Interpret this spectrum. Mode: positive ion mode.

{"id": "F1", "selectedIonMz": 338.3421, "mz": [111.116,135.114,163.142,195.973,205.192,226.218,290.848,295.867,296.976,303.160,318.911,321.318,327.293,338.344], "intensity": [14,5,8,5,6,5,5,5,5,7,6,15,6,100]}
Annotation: Tentative composition C22H44NO+. tR 12.3 min.

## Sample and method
Acquired on: maXis 4G
Study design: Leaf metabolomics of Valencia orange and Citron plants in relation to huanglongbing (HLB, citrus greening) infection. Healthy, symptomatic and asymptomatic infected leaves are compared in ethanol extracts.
This injection: run type: pooled QC
Dataset: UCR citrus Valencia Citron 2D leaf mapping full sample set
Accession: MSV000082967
